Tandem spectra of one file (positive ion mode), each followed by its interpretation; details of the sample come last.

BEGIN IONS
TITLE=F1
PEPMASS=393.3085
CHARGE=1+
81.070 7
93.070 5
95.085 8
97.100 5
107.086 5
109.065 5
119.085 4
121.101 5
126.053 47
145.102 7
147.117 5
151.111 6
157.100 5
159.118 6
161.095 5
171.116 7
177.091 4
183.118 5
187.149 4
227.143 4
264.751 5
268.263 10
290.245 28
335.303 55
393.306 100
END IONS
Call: Fragments with one fitting formula: 145.102 C11H13+, 95.085 C7H11+, 81.070 C6H9+. Elutes at 9.6 min.

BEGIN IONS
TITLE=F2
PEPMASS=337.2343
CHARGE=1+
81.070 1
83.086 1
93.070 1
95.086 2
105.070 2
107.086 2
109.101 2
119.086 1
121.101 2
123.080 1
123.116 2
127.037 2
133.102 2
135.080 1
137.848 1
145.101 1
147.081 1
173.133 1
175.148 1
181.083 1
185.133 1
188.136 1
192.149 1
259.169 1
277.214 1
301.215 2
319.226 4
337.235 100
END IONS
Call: Fragments with one fitting formula: 121.101 C9H13+, 105.070 C8H9+, 95.086 C7H11+. Elutes at 9.7 min.

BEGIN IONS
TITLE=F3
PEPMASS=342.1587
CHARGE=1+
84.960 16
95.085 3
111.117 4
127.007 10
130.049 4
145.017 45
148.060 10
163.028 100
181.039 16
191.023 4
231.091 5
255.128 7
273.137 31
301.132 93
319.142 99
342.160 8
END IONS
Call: Likely metal adduct ion. Estimated probability 0.57. Elutes at 9.7 min.

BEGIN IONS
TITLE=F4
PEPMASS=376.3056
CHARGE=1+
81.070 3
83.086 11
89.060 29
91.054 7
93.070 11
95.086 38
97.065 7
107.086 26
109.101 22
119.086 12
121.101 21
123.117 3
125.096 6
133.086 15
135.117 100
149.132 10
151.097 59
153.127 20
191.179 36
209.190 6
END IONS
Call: Fragments with one fitting formula: 151.097 C6H15O4+, 135.117 C10H15+, 95.086 C7H11+. Elutes at 9.7 min.

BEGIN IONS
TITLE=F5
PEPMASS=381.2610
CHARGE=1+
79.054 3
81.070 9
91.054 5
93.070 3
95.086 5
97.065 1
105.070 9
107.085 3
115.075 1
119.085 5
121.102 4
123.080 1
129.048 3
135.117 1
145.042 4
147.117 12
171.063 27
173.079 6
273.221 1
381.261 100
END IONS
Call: Fragments with one fitting formula: 147.117 C11H15+, 105.070 C8H9+, 81.070 C6H9+. Elutes at 9.7 min.

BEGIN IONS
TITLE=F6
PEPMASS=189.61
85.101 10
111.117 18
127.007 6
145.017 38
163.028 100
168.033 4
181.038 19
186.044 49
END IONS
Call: Not annotated. Elutes at 9.7 min.

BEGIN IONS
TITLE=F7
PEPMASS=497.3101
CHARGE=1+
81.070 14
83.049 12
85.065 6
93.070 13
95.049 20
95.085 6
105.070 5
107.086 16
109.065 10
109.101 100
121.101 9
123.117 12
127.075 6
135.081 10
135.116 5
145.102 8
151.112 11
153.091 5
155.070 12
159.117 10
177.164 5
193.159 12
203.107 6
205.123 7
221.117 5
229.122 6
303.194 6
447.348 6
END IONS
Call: Fragments with one fitting formula: 109.101 C8H13+, 107.086 C8H11+, 95.049 C6H7O+. Elutes at 9.7 min.

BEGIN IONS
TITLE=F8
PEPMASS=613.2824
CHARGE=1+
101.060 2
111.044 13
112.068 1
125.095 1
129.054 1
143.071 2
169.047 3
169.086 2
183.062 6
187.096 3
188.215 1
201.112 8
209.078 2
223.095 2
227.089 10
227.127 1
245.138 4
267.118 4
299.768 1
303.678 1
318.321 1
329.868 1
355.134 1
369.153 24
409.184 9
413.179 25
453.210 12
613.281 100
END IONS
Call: Fragments with one fitting formula: 143.071 C7H11O3+, 111.044 C6H7O2+, 101.060 C5H9O2+. Elutes at 9.7 min.

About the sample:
Source given for the study: environmental samples
Mass spectrometer: Q Exactive
Preparation in this study: Seawater dissolved organic matter extracted by solid phase extraction on PPL cartridges; analysed by LC-MS/MS on a Q Exactive.
Study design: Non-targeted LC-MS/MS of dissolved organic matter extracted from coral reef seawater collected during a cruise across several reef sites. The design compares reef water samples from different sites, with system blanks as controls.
Sample metadata: material: coral reef seawater dissolved organic matter; setting: coral reef; extract: PPL solid phase extraction
Study: Coral Reef DOM - HRAMP
Accession: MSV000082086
